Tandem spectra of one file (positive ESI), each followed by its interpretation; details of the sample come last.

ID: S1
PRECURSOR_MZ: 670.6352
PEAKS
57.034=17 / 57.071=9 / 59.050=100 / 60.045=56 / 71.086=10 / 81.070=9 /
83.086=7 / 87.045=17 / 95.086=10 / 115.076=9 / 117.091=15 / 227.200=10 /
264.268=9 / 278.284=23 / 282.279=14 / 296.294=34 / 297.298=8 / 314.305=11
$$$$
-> Small ions: 117.091 C6H13O2+, 115.076 C6H11O2+, 95.086 C7H11+, 87.045 C4H7O2+, 83.086 C6H11+, 81.070 C6H9+, 71.086 C5H11+, 60.045 C2H6NO+, 59.050 C3H7O+, 57.071 C4H9+, 57.034 C3H5O+. Elutes at 63.7 min.

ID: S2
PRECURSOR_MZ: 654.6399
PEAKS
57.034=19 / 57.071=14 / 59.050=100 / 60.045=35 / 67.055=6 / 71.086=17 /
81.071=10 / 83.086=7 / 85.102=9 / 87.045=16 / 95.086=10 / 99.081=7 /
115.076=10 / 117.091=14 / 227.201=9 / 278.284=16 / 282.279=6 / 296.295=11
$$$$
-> Small ions: 117.091 C6H13O2+, 115.076 C6H11O2+, 99.081 C6H11O+, 95.086 C7H11+, 87.045 C4H7O2+, 85.102 C6H13+, 83.086 C6H11+, 81.071 C6H9+, 71.086 C5H11+, 67.055 C5H7+, 60.045 C2H6NO+, 59.050 C3H7O+, 57.071 C4H9+, 57.034 C3H5O+. Elutes at 64.2 min.

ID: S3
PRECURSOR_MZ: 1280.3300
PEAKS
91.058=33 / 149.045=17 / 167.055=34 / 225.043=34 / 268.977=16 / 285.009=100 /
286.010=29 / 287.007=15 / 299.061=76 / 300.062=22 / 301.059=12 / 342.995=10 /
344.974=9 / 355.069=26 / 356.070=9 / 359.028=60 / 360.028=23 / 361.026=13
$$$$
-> Likely siloxane background ion. Elutes at 64.0 min.

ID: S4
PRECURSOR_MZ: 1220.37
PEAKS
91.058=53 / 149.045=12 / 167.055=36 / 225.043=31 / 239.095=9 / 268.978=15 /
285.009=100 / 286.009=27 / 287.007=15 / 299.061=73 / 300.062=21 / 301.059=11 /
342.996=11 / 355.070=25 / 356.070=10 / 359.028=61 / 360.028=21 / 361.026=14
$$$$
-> Likely siloxane background ion. Elutes at 64.0 min.

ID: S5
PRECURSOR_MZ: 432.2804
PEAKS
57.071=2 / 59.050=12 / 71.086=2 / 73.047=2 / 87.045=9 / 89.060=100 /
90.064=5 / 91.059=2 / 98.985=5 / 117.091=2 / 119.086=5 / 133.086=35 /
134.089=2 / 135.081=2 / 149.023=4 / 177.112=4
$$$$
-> Small ions: 89.060 C4H9O2+, 87.045 C4H7O2+, 59.050 C3H7O+. Possible markers: 89.060 (polyethylene glycol unit). Elutes at 64.1 min.

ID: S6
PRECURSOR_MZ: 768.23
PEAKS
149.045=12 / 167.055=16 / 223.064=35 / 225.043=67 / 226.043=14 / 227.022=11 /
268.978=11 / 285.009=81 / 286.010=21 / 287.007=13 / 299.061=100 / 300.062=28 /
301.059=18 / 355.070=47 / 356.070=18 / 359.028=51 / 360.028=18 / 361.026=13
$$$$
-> Likely siloxane background ion. Elutes at 63.7 min.

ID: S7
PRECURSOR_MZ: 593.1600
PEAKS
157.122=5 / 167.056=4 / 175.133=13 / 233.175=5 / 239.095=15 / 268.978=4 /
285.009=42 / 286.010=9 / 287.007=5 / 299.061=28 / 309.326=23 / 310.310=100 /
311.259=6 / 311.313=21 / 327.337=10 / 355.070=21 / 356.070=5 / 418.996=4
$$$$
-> Likely siloxane background ion. A better scan would help confirm this. Elutes at 64.1 min.

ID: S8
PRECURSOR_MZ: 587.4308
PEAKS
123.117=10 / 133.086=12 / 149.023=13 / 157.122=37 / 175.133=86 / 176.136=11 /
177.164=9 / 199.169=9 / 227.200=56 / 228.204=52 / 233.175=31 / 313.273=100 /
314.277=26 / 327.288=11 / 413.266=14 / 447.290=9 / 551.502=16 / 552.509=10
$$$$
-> Small ions: 123.117 C9H15+. Elutes at 63.8 min.

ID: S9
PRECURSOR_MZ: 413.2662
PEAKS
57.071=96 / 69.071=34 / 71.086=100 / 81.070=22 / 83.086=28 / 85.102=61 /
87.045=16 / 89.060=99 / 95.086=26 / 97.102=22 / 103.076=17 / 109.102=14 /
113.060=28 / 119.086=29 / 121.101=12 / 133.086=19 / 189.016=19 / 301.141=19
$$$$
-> Small ions: 121.101 C9H13+, 119.086 C9H11+, 113.060 C6H9O2+, 109.102 C8H13+, 103.076 C5H11O2+, 97.102 C7H13+, 95.086 C7H11+, 89.060 C4H9O2+, 87.045 C4H7O2+, 85.102 C6H13+, 83.086 C6H11+, 81.070 C6H9+, 71.086 C5H11+, 69.071 C5H9+, 57.071 C4H9+. Possible markers: 89.060 (polyethylene glycol unit). Elutes at 63.8 min.

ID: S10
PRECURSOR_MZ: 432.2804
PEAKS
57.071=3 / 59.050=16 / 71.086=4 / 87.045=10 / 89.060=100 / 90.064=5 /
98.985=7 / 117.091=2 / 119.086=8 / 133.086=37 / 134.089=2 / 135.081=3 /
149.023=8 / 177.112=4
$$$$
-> Small ions: 119.086 C9H11+, 89.060 C4H9O2+, 87.045 C4H7O2+, 59.050 C3H7O+. Possible markers: 89.060 (polyethylene glycol unit). Elutes at 63.8 min.

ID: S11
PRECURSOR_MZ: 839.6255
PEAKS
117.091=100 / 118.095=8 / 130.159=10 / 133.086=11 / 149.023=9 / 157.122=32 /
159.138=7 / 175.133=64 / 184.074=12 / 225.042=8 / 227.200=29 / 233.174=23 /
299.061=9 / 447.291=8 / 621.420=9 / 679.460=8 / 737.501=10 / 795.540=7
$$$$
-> Small ions: 130.159 C8H20N+, 117.091 C6H13O2+. Elutes at 63.7 min.

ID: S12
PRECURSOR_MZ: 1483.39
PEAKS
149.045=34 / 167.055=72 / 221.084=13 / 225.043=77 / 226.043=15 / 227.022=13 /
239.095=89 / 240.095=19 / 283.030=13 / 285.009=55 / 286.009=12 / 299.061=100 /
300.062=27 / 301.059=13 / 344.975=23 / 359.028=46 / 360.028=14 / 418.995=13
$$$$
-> Likely siloxane background ion. Elutes at 63.7 min.

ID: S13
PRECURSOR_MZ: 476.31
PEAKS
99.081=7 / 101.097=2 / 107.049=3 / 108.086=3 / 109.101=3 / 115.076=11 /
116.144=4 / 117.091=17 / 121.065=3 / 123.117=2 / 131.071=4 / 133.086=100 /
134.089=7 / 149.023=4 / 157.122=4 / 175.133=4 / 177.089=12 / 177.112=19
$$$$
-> Small ions: 117.091 C6H13O2+, 115.076 C6H11O2+, 99.081 C6H11O+. Elutes at 63.8 min.

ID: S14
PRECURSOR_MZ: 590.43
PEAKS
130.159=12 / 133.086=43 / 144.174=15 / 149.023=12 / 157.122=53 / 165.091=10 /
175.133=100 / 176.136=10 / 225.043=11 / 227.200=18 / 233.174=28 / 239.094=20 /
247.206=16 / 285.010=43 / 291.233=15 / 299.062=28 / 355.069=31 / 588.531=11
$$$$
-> Small ions: 130.159 C8H20N+. Elutes at 64.2 min.

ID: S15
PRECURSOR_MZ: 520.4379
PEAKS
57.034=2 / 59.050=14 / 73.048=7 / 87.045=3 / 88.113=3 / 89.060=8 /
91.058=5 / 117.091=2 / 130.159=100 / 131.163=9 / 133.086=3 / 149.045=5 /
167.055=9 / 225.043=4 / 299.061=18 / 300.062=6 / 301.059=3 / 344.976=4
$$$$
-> Small ions: 130.159 C8H20N+, 89.060 C4H9O2+, 59.050 C3H7O+. Elutes at 64.1 min.

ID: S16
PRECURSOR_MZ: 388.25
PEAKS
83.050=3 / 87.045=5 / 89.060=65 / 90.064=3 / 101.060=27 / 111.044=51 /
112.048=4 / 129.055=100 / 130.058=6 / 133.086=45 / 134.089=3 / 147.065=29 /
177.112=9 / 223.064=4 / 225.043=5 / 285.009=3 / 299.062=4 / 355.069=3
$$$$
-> Small ions: 111.044 C6H7O2+, 101.060 C5H9O2+, 89.060 C4H9O2+, 87.045 C4H7O2+. Possible markers: 89.060 (polyethylene glycol unit). Elutes at 63.8 min.

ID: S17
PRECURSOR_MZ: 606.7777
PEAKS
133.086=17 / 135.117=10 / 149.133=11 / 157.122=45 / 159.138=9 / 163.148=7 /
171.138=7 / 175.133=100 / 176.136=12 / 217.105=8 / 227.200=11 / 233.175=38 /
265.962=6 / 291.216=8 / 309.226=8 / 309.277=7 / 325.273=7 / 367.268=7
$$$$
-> Small ions: 149.133 C11H17+, 135.117 C10H15+. Elutes at 63.8 min.

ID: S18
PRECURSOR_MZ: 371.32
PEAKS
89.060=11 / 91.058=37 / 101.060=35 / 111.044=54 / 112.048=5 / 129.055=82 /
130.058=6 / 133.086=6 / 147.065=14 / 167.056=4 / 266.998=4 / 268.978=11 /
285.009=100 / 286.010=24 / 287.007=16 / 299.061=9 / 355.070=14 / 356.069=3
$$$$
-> Likely siloxane background ion. Elutes at 63.8 min.

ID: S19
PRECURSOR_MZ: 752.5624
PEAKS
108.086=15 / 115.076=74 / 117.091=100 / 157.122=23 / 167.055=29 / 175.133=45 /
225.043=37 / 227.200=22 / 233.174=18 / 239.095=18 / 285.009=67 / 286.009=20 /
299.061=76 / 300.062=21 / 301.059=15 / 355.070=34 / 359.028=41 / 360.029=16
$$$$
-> Likely siloxane background ion. Elutes at 63.6 min.

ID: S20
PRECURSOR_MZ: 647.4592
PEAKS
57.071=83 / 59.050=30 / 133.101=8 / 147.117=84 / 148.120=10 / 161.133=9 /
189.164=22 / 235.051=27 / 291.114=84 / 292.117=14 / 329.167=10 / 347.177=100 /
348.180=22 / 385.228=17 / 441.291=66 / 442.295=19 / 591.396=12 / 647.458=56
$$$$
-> Small ions: 161.133 C12H17+, 59.050 C3H7O+, 57.071 C4H9+. Elutes at 64.0 min.

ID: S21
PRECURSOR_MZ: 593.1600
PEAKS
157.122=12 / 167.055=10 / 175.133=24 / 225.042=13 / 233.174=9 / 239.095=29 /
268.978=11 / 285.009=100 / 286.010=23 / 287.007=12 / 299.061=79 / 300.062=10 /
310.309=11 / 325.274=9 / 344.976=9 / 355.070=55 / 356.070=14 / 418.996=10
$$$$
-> Likely siloxane background ion. Elutes at 64.3 min.

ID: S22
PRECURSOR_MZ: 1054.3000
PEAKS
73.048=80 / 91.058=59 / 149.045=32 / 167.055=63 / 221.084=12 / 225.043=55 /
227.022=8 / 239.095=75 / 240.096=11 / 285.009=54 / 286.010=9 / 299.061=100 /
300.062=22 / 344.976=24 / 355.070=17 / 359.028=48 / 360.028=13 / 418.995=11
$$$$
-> Likely siloxane background ion. Elutes at 64.3 min.

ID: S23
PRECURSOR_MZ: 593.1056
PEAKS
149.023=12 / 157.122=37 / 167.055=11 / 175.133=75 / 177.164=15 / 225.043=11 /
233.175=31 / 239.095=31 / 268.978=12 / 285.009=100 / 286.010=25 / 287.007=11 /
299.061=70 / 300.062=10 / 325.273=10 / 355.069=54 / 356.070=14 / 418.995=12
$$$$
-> Likely siloxane background ion. Elutes at 63.7 min.

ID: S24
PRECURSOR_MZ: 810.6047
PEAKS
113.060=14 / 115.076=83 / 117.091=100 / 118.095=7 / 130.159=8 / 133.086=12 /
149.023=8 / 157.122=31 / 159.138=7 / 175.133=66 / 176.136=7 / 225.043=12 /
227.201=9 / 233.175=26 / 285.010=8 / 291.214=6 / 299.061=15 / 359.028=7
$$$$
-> Small ions: 130.159 C8H20N+, 117.091 C6H13O2+, 115.076 C6H11O2+, 113.060 C6H9O2+. Elutes at 63.6 min.

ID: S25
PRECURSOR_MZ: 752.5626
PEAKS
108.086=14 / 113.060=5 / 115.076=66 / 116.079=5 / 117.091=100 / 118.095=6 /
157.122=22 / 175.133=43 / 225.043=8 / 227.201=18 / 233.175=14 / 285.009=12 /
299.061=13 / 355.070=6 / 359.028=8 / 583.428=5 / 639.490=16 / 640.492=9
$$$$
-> Likely siloxane background ion. A better scan would help confirm this. Elutes at 64.0 min.

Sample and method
Source: Theonella swinhoei
Instrument: Q Exactive
Preparation in this study: Sponge extracts analysed by LC-MS on a Q Exactive; extraction phases and collision energy settings varied between runs.
Study: Theonella swinhoei (white chemotype)
Accession: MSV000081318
